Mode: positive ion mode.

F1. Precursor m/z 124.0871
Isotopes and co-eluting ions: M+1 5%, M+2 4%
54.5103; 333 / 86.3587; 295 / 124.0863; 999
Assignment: Ion formula C6H10N3+; adduct and structure open. This scan alone may not settle the call. Elutes at 627 s. CE 15.

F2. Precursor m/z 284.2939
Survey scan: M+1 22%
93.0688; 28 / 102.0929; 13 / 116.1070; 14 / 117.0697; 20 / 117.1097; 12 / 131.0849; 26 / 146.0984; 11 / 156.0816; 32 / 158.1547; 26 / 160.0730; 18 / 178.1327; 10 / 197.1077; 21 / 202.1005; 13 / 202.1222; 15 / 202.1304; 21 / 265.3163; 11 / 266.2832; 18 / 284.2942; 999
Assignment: Ion formula probably C18H38NO+. Elutes at 630 s. CE 15.

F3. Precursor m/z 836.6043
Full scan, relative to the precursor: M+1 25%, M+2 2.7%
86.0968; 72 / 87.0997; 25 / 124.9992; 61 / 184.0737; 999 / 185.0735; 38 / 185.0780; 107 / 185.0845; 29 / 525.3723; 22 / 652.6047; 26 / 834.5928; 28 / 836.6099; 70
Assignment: Likely the lipid PC 40:6 (C48H84NO8P, [M+H]+). What was isolated is the M+2 isotope of that ion. Elutes at 646 s. CE 15.

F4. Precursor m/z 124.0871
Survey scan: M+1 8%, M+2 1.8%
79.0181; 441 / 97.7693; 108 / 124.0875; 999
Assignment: Ion formula C6H10N3+; adduct and structure open. This scan alone may not settle the call. Elutes at 647 s. CE 15.

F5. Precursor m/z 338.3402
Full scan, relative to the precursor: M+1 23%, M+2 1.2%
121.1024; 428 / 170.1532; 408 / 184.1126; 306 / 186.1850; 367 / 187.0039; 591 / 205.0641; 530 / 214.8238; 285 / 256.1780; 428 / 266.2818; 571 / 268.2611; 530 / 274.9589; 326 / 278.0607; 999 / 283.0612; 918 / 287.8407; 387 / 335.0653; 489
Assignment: Ion formula C22H44NO+; adduct and structure open. This scan alone may not settle the call. Some main peaks are unassigned, so the spectrum may be mixed. Elutes at 666 s. CE 15.

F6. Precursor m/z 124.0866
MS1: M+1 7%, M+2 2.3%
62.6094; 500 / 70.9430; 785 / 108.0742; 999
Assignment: Ion formula probably C6H10N3+. This scan alone may not settle the call. Some main peaks are unassigned, so the spectrum may be mixed. Elutes at 667 s. CE 15.

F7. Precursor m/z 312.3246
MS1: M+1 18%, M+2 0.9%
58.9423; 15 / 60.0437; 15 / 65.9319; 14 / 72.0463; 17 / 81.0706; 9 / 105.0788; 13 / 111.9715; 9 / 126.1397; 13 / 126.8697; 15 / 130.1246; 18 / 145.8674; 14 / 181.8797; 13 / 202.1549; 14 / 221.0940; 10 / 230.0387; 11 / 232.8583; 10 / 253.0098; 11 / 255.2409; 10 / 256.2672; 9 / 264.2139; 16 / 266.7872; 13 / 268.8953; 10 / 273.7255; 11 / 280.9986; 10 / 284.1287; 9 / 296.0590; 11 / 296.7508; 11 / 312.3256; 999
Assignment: Ion formula C20H42NO+; adduct and structure open. This scan alone may not settle the call. Elutes at 673 s. CE 15.

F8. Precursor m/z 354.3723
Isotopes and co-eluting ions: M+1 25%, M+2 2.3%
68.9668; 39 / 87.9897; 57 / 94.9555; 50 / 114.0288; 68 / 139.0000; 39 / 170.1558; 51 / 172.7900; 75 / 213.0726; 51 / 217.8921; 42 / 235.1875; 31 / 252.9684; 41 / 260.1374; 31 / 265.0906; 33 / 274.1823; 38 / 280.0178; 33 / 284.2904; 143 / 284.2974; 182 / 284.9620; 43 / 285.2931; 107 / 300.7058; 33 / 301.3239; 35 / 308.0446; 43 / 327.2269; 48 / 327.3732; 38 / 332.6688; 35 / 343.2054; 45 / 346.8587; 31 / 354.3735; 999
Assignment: Ion formula probably C23H48NO+. This scan alone may not settle the call. Elutes at 689 s. CE 15.

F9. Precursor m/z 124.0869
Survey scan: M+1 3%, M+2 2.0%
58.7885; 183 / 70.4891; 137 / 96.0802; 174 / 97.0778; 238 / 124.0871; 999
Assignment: Ion formula C6H10N3+; adduct and structure open. This scan alone may not settle the call. Elutes at 690 s. CE 15.

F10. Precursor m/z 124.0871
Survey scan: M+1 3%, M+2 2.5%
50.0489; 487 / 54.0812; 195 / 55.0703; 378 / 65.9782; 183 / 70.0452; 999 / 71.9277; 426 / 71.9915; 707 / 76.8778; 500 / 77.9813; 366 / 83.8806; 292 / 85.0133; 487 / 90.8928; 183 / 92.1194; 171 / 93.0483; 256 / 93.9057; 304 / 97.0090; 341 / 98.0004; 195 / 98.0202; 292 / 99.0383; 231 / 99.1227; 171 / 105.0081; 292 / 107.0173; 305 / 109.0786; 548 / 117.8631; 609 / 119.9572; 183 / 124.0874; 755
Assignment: Ion formula C6H10N3+; adduct and structure open. This scan alone may not settle the call. Some main peaks are unassigned, so the spectrum may be mixed. Elutes at 696 s. CE 15.

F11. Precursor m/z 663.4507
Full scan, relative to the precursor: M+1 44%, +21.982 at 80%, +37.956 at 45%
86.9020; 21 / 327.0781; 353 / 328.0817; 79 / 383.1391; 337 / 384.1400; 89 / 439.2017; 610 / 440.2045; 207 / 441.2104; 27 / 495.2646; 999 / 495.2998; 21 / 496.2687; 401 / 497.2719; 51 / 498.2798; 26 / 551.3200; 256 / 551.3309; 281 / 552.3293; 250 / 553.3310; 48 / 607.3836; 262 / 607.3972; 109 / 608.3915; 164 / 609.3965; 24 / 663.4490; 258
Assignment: Ion formula C42H64O4P+; adduct and structure open. This scan alone may not settle the call. Elutes at 704 s. CE 15.
Annotated peaks: m/z 663.4490 C42H64O4P+ (precursor); m/z 551.3309 C34H48O4P+; m/z 495.2646 C30H40O4P+; m/z 439.2017 C26H32O4P+; m/z 383.1391 C22H24O4P+; m/z 327.0781 C18H16O4P+

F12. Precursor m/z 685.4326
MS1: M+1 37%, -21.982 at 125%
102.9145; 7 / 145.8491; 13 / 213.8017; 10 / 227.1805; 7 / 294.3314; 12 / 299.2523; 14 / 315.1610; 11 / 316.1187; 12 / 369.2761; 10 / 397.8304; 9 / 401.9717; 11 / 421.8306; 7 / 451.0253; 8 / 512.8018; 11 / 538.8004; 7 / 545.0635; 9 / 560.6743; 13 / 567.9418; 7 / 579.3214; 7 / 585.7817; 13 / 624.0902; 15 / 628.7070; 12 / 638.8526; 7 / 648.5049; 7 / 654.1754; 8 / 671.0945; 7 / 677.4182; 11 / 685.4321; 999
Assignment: Ion formula C42H63NaO4P+; adduct and structure open. This ion alone may not settle the call. Elutes at 705 s. CE 15.

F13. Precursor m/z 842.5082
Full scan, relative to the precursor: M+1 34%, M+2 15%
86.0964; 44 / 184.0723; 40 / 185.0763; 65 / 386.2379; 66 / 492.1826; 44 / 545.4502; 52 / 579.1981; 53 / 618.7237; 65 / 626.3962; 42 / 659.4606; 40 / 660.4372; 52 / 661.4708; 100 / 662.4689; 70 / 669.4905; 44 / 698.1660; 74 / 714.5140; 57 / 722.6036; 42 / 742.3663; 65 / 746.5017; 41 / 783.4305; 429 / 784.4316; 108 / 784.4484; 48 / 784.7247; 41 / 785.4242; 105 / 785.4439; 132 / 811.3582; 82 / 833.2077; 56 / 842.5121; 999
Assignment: Ion formula C46H78KNO8P+; adduct and structure open. This ion alone may not settle the call. Elutes at 708 s. CE 15.

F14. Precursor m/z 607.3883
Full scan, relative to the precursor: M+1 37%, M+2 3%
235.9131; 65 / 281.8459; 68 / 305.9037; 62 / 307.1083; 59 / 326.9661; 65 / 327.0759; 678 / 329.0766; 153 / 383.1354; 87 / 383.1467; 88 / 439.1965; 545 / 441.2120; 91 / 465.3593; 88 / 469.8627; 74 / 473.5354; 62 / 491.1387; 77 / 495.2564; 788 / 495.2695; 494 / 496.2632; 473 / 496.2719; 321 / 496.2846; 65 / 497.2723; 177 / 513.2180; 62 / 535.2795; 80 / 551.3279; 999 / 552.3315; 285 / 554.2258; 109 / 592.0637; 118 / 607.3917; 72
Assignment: Ion formula probably C38H56O4P+. The call may need more than this one scan. Elutes at 711 s. CE 15.

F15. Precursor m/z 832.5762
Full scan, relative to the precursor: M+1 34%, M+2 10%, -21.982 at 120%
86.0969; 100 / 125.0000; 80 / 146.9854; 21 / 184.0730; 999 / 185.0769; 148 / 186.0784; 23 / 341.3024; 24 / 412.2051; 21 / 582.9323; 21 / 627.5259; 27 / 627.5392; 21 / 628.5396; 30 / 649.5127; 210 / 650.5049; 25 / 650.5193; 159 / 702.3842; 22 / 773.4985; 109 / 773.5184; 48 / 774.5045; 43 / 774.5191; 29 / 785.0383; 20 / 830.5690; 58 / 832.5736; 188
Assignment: Ion formula probably C46H84NNaO8P+. Class: Glycerophospholipids. Elutes at 713 s. CE 15.
Annotated peaks: m/z 832.5736 C46H84NNaO8P+ (precursor); m/z 86.0969 C5H12N+

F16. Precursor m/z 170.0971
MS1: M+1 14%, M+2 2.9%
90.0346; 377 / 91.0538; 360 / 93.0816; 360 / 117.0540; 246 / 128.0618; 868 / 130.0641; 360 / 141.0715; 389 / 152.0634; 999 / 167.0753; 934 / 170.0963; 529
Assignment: Unassigned. Elutes at 731 s. CE 15.

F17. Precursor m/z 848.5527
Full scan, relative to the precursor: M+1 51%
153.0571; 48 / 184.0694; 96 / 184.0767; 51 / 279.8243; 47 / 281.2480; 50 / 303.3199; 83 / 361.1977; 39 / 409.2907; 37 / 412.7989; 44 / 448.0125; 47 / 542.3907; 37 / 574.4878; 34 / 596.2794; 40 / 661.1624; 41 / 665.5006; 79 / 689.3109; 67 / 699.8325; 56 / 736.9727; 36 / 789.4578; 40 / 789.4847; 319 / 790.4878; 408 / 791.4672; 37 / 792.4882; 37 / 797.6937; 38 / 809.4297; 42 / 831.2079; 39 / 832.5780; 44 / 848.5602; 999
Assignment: Likely the lipid PC 38:4 (C46H84NO8P, [M+K]+). This ion alone may not settle the call. Elutes at 733 s. CE 15.
Annotated peaks: m/z 848.5602 C46H84KNO8P+ (precursor); m/z 790.4878 C43H76KO8P+•; m/z 789.4847 C43H75KO8P+; m/z 596.2794 C28H48KNO8P+; m/z 409.2907 C31H37+; m/z 281.2480 C18H33O2+; m/z 184.0767 C12H10NO+; m/z 153.0571 C11H7N+•

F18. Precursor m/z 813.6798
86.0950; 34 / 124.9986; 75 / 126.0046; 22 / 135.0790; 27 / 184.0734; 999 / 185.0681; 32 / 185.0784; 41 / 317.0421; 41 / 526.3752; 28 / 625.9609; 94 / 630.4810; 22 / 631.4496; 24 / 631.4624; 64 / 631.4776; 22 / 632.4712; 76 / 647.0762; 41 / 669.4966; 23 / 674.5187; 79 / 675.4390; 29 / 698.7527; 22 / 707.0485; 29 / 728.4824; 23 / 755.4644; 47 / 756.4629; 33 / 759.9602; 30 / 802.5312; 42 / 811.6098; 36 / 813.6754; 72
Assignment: Likely the lipid SM 42:2;O2 (C47H93N2O6P, [M+H]+). The spectrum may be mixed. Elutes at 740 s. CE 15.
Annotated peaks: m/z 184.0734 C5H15NO4P+; m/z 124.9986 C4HN2O3+

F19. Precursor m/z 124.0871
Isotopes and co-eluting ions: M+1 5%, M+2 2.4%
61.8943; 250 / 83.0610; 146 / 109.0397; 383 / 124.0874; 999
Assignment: Ion formula C6H10N3+; adduct and structure open. This scan alone may not settle the call. Elutes at 742 s. CE 15.

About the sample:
Instrument: Waters SYNAPT G2-S
